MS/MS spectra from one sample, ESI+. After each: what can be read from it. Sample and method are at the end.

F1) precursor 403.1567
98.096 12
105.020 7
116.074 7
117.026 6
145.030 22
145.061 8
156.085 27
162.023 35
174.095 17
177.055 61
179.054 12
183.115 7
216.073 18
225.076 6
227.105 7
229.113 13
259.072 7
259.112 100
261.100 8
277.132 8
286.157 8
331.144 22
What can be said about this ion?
Small ions: 98.096 C6H12N+. No formula scored well. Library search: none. Eluted at 1.6 min.

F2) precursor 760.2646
85.026 12
145.048 10 C6H9O4+
153.017 12
237.035 10
237.863 11
273.077 100 C15H13O5+
274.081 13
275.074 9 C11H15O8+
315.081 12
316.089 9 C9H18NO11+
331.104 12
347.066 8
383.106 11
435.127 30 C21H23O10+
436.142 12 C17H26NO12+
483.112 13 C21H23O13+
510.801 8
515.124 8 C18H27O17+
581.186 44 C27H33O14+
582.182 10
743.259 11
757.225 11
Best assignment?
Ion C33H46NO19+, likely [M+NH4]+ of C33H42O19; structure open. Eluted at 2.0 min.

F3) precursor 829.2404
129.055 22 C6H9O3+
153.016 23
177.058 20
219.033 22 C4H11O10+
231.049 29 C9H11O7+
245.046 34 C13H9O5+
271.062 70 C15H11O5+
273.076 100 C15H13O5+
274.083 28
297.063 22 C13H13O8+
315.093 30 C10H19O11+
339.083 20
353.073 21 C12H17O12+
383.116 29 C14H23O12+
433.121 32
521.123 87 C13H29O21+
522.132 46
545.134 29 C19H29O18+
605.182 32
649.195 26
825.973 34
827.221 31
What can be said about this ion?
Ion C36H45O22+, likely [M+H]+ of C36H44O22; structure open. Eluted at 2.3 min.
Chance of each structure for C36H44O22 [M+H]+: CC1OC(OC2C(Oc3cc(O)c4c(c3)OC(c3ccc(OC5OC(CO)C(O)C(O)C5O)cc3)CC4=O)OC(COC(=O)CC(=O)O)C(O)C2O)C(O)C(O)C1O (0.33) | none of these (0.67)

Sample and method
Species: Citrus sinensis
Mass spectrometer: maXis 4G
Preparation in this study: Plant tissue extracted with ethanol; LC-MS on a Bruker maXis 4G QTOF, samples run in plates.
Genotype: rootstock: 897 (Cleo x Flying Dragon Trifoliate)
Strain: Ruby Red
Hlb disease rating: 4
Health: Sick
Material: Leaf
Data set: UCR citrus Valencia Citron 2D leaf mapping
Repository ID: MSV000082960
